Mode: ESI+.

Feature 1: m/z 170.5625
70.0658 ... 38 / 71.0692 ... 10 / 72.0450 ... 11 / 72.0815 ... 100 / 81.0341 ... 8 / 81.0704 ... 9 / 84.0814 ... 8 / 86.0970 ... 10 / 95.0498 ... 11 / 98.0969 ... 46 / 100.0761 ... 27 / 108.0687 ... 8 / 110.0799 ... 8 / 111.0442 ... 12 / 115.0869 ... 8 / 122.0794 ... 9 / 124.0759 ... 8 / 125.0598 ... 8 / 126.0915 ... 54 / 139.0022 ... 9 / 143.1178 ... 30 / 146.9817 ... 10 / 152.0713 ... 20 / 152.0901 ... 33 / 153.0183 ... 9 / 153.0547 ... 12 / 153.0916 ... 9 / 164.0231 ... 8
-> No formula scored well. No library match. RT 6.7 min.

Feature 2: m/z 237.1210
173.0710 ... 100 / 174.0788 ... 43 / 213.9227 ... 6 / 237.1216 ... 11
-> Ion formula probably C10H18N2NaO3+. Another ion of the same compound would help confirm this. Much of the strong signal is not assigned to this ion. RT 6.7 min.

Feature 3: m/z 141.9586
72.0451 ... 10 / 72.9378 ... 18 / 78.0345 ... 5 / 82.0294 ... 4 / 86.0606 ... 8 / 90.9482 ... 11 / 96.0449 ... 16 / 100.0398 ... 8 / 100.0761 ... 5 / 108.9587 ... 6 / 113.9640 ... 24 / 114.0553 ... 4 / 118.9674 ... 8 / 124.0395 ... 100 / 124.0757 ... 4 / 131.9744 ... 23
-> Mass differences fit CO to 113.9640. No formula scored well. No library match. RT 6.5 min.

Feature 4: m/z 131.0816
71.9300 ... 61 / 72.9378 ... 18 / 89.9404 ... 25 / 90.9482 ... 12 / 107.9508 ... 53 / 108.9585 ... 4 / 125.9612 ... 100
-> C5H11N2O2+; most likely C5H10N2O2 as [M+H]+. No structure assigned. Much of the strong signal is not assigned to this ion. RT 6.4 min.

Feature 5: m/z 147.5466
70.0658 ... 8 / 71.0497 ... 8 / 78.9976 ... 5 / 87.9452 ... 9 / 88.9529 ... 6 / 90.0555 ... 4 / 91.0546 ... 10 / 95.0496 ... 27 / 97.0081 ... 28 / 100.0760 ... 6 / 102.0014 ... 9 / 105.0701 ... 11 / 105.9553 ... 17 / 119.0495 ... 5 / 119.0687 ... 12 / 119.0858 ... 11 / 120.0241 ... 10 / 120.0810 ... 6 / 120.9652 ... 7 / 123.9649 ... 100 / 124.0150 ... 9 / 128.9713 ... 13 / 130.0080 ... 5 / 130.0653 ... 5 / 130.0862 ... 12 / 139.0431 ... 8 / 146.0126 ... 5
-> No formula scored well. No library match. RT 6.6 min.

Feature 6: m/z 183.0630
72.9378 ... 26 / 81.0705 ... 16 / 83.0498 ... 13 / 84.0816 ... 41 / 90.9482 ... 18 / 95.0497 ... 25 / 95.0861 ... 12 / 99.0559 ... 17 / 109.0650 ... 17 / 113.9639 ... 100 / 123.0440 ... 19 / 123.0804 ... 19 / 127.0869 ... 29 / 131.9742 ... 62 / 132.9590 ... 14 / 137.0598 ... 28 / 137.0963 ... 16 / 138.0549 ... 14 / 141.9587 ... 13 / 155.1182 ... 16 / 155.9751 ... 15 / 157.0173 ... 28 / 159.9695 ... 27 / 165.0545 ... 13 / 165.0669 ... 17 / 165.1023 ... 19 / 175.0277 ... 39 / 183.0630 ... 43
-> Low-mass fragments fit 138.0549 C7H8NO2+, 81.0705 C6H9+. No formula scored well. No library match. RT 6.7 min.

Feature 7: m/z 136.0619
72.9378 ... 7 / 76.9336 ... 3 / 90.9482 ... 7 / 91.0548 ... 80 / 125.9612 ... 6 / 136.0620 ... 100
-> Ion formula probably C5H6N5+. RT 6.7 min.

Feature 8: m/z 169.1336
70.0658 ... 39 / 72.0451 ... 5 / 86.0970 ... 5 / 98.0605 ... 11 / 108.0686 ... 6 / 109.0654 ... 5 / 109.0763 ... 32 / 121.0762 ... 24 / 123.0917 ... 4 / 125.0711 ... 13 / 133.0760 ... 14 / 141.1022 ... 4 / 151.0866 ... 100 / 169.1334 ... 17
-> Ion formula probably C9H17N2O+. RT 6.7 min.
Assigned peaks: 169.1334 C9H17N2O+ (precursor) | 141.1022 C7H13N2O+ loss of C2H4 | 125.0711 C6H9N2O+ loss of C3H8 | 123.0917 C7H11N2+ loss of C2H6O | 121.0762 C7H9N2+ loss of C2H8O | 109.0763 C6H9N2+ loss of C3H8O | 109.0654 C7H9O+ loss of C2H8N2 | 98.0605 C5H8NO+ loss of C4H9N | 86.0970 C5H12N+ loss of C4H5NO | 72.0451 C3H6NO+ loss of C6H11N | 70.0658 C4H8N+ loss of C5H9NO

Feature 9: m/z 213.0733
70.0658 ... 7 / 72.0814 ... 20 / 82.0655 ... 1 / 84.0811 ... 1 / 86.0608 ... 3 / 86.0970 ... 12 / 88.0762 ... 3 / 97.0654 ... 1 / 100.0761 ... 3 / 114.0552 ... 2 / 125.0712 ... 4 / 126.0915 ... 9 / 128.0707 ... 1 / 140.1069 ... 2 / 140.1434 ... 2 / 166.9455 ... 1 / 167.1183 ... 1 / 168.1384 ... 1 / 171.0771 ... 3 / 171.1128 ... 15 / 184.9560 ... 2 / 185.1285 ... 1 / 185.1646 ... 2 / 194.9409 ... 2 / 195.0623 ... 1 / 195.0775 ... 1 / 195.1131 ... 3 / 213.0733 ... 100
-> Low-mass fragments fit 171.0771 C7H11N2O3+, 82.0655 C5H8N+. No formula scored well. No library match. RT 6.4 min.

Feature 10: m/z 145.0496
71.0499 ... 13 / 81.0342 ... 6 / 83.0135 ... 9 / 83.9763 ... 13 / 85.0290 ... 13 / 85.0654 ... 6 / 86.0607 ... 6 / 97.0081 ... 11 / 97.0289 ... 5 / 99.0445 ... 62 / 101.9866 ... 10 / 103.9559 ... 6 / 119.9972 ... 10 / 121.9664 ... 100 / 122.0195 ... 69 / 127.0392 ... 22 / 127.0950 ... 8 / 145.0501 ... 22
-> Composition C6H9O4+; not identified further. Much of the strong signal is not assigned to this ion. RT 6.5 min.

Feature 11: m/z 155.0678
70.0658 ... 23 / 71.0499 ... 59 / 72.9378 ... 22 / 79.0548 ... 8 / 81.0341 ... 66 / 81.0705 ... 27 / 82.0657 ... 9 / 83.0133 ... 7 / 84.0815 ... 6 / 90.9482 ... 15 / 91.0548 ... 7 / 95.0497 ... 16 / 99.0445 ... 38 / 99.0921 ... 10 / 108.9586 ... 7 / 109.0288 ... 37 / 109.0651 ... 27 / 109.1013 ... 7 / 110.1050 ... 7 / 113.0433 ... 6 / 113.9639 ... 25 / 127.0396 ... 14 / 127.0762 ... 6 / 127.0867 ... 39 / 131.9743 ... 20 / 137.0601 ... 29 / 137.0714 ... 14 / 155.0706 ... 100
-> Low-mass fragments fit 109.0288 C6H5O2+, 99.0445 C5H7O2+, 83.0133 C4H3O2+, 82.0657 C5H8N+. No formula scored well. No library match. RT 6.6 min.

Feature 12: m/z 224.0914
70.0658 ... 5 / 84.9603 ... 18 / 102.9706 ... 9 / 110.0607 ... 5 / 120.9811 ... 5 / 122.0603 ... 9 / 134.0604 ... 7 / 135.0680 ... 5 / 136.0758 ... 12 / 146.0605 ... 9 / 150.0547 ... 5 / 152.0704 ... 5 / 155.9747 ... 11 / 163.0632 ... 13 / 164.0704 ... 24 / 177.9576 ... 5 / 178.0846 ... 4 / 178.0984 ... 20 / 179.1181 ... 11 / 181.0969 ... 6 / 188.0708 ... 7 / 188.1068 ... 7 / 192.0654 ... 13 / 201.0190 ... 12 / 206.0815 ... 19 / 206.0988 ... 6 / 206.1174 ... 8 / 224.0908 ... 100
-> C11H14NO4+; most likely C11H13NO4 as [M+H]+. No structure assigned. RT 6.4 min.

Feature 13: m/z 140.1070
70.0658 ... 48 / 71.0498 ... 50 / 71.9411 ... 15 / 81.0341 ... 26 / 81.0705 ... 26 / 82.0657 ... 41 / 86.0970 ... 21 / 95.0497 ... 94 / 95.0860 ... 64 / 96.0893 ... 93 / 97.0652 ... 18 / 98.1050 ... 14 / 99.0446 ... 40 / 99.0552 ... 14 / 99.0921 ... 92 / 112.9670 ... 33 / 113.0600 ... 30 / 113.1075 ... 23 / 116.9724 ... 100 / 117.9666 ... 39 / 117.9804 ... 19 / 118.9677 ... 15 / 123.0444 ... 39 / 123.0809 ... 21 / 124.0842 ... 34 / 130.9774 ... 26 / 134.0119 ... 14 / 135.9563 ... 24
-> C8H14NO+; most likely C8H13NO as [M+H]+. No structure assigned. Much of the strong signal is not assigned to this ion. RT 6.6 min.

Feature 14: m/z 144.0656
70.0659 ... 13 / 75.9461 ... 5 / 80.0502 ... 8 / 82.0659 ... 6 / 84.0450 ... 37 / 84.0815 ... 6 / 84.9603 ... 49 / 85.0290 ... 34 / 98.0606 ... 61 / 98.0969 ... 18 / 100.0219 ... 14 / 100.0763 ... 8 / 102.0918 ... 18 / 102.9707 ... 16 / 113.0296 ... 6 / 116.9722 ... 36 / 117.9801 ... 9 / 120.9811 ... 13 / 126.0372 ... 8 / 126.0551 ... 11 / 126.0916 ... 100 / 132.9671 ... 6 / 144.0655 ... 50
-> Composition C6H10NO3+; not identified further. RT 6.5 min.

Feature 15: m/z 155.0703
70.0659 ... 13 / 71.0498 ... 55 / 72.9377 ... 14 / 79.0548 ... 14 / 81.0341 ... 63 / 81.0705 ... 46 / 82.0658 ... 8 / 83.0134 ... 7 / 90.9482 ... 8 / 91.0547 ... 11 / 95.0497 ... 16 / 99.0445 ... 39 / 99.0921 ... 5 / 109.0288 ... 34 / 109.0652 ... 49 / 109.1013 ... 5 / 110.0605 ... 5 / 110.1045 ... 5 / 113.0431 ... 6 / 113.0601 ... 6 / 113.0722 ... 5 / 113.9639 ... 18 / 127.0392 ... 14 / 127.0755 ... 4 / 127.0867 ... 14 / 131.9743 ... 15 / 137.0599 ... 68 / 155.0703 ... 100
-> Mass differences fit H2O to 137.0599, CH2O2 to 109.0652, C2H6O to 109.0288, C2H2O3 to 81.0705. Low-mass fragments fit 137.0599 C8H9O2+, 127.0755 C7H11O2+, 127.0392 C6H7O3+, 113.0601 C6H9O2+, 110.0605 C6H8NO+, 109.0652 C7H9O+, 109.0288 C6H5O2+, 99.0445 C5H7O2+, 95.0497 C6H7O+, 91.0547 C7H7+, 81.0705 C6H9+, 79.0548 C6H7+. Often a marker: 91.0547 (benzyl or tropylium); isomers are possible. No formula scored well. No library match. RT 6.5 min.

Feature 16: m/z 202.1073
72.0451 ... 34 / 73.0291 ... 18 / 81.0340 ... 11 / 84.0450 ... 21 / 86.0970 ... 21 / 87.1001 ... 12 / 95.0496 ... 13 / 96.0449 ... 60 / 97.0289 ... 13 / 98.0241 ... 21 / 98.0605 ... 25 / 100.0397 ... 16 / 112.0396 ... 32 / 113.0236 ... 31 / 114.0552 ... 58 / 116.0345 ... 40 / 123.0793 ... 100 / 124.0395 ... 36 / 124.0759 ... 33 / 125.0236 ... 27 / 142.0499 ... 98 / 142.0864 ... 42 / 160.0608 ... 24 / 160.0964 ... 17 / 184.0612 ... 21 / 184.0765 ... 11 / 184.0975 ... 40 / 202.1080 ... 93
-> Composition C9H16NO4+; not identified further. RT 6.4 min.
Assigned peaks: 202.1080 C9H16NO4+ (precursor) | 184.0975 C9H14NO3+ loss of H2O | 160.0964 C7H14NO3+ loss of C2H2O | 160.0608 C6H10NO4+ loss of C3H6 | 142.0864 C7H12NO2+ loss of C2H4O2 | 142.0499 C6H8NO3+ loss of C3H8O | 125.0236 C6H5O3+ loss of C3H11NO | 124.0759 C7H10NO+ loss of C2H6O3 | 124.0395 C6H6NO2+ loss of C3H10O2 | 116.0345 C4H6NO3+ loss of C5H10O | 114.0552 C5H8NO2+ loss of C4H8O2 | 113.0236 C5H5O3+ loss of C4H11NO | 112.0396 C5H6NO2+ loss of C4H10O2 | 100.0397 C4H6NO2+ loss of C5H10O2 | 98.0605 C5H8NO+ loss of C4H8O3 | 98.0241 C4H4NO2+ loss of C5H12O2 | 97.0289 C5H5O2+ loss of C4H11NO2 | 96.0449 C5H6NO+ loss of C4H10O3 | 95.0496 C6H7O+ loss of C3H9NO3 | 86.0970 C5H12N+ loss of C4H4O4 | 84.0450 C4H6NO+ loss of C5H10O3 | 81.0340 C5H5O+ loss of C4H11NO3 | 73.0291 C3H5O2+ loss of C6H11NO2 | 72.0451 C3H6NO+ loss of C6H10O3

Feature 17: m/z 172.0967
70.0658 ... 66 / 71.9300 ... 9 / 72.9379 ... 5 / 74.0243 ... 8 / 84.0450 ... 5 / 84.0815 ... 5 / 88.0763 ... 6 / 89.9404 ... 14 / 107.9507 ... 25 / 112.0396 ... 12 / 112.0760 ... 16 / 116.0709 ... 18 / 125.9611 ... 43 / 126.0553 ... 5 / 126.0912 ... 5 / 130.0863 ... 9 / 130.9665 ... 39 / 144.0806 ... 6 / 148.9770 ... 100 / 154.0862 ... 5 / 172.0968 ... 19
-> C8H14NO3+; most likely C8H13NO3 as [M+H]+. No structure assigned. Much of the strong signal is not assigned to this ion. RT 6.6 min.

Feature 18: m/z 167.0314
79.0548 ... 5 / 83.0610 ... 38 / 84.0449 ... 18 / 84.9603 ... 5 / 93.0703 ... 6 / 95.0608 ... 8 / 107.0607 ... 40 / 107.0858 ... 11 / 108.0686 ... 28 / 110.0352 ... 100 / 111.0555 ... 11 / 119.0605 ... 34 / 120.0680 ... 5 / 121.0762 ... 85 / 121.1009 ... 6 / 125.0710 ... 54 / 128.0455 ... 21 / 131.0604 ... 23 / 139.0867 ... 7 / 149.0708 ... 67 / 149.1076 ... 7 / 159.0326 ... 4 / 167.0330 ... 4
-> Ion formula probably C6H8NaO4+. Another ion of the same compound would help confirm this. Much of the strong signal is not assigned to this ion. RT 6.7 min.

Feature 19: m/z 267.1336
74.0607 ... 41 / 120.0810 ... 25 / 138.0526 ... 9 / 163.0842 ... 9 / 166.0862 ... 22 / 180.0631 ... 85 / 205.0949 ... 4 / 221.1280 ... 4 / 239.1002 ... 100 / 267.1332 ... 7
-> Composition C13H19N2O4+; not identified further. RT 6.4 min.

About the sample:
Organism: Streptomyces scabiei
MS platform: Q Exactive
Study design: Streptomyces scabiei 87.22 was grown on three media (modified MYM, YMS and OBA) and extracted with ethyl acetate. Medium-only controls were run alongside cultures to separate strain metabolites from medium background.
Genotype: wild type
Strain: 87.22
Medium: modified MYM agar
Extract: ethyl acetate
Title: Streptomyces scabiei 87.22 MYMm/YMSm/OBA positive and negative ionization mode
